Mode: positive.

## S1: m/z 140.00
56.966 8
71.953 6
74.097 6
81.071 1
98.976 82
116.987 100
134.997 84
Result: Likely inorganic or metal-containing ion. Confidence 0.80. Elutes at 12.1 min.

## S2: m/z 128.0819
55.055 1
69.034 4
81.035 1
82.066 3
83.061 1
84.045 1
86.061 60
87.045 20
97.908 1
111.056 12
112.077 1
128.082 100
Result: Low-mass fragments fit 111.056 C5H7N2O+, 86.061 C4H8NO+, 69.034 C4H5O+. No confident formula. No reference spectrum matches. Elutes at 12.1 min.

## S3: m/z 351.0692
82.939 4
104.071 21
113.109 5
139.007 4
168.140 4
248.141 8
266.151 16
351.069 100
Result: Low-mass fragments fit 113.109 C6H13N2+, 104.071 C4H10NO2+. No confident formula. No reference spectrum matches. Elutes at 12.0 min.

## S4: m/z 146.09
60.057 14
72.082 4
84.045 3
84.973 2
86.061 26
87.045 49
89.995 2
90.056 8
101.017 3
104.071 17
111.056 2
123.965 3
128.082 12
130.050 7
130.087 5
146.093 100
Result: Low-mass fragments fit 72.082 C4H10N+. No confident formula. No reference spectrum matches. Elutes at 12.0 min.

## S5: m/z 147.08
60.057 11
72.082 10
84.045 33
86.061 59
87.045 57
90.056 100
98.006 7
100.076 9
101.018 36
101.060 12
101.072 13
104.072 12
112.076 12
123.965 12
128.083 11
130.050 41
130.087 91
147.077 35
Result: No confident formula. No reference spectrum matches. Elutes at 12.0 min.

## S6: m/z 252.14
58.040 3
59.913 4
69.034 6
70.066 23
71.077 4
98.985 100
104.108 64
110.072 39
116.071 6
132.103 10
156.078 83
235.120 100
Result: Low-mass fragments fit 132.103 C6H14NO2+, 104.108 C5H14NO+, 70.066 C4H8N+, 69.034 C4H5O+. No confident formula. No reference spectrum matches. Elutes at 12.0 min.

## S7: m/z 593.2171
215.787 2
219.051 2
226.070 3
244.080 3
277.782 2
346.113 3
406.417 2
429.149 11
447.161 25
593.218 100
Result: No confident formula. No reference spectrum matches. Elutes at 12.1 min.

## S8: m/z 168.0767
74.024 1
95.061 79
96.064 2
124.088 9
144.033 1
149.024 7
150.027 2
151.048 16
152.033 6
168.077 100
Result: Low-mass fragments fit 95.061 C5H7N2+. No confident formula. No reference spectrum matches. Elutes at 12.1 min.

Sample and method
MS platform: Q Exactive
Study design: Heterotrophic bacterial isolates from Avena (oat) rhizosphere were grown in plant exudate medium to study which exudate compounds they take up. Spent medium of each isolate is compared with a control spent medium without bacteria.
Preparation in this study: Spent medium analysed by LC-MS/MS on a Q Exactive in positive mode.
Material: spent medium
Method: Q Exactive, positive mode, LC-MS/MS
Run type: medium control
Treatment: no bacteria (control)
Data set: Avena isolates exudates uptake
Tags: Avena, isolates, exudates, uptake
